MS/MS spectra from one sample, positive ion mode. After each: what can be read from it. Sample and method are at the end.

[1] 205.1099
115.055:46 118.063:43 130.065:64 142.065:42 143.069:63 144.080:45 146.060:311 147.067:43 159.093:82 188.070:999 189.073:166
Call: Probably not a sample metabolite as such: calcium adduct ion, CaC6H19N3O2+. This scan alone may not settle the call. RT = 1.4 min

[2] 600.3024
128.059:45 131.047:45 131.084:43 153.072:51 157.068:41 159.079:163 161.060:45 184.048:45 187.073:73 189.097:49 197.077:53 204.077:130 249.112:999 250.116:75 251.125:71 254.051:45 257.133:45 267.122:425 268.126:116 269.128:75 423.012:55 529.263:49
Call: Main product ions: 529.263 C26H41O11+, 267.122 C14H19O5+, 251.125 C14H19O4+, 249.112 C14H17O4+, 187.073 C12H11O2+, 159.079 C11H11O+. Tentative composition C29H46NO12+. RT = 2.7 min

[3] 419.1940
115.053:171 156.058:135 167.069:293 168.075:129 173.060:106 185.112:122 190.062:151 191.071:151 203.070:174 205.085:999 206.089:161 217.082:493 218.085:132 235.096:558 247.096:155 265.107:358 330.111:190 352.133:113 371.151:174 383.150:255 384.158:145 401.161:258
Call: Reads as metal adduct ion. RT = 3.0 min

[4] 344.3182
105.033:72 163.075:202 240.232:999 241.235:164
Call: Tentative composition C20H42NO3+. This scan alone may not settle the call. RT = 4.6 min

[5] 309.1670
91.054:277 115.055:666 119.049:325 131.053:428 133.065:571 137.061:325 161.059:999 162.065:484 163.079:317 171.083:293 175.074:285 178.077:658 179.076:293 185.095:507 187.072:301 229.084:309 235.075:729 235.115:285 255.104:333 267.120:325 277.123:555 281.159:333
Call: Precursor loses C3H6 to 267.120. Tentative composition C17H25O5+. The call may need more than this one scan. RT = 4.8 min

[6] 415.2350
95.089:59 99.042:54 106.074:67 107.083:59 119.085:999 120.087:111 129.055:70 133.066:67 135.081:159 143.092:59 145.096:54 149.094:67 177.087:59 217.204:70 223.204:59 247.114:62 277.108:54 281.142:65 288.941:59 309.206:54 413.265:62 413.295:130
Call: Tentative composition C27H31N2O2+. This scan alone may not settle the call. RT = 5.2 min

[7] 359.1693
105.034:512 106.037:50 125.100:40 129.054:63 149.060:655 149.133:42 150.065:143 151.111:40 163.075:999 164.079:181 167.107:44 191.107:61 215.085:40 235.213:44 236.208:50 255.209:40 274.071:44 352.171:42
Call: Tentative composition C17H27O8+. This ion alone may not settle the call. RT = 5.4 min

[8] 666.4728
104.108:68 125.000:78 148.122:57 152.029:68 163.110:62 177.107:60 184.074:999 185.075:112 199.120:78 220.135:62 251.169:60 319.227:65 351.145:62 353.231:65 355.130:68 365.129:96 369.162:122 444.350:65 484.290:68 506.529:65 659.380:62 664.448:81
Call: Fragments: 369.162 C15H30O8P+, 125.000 C2H6O4P+, 104.108 C5H14NO+. A weak lead: PC O-26:1;O2, C34H69NO9P, [M]+. RT = 6.4 min

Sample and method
Source: Homo sapiens
Mass spectrometer: maXis
Material: skin swab
Dataset: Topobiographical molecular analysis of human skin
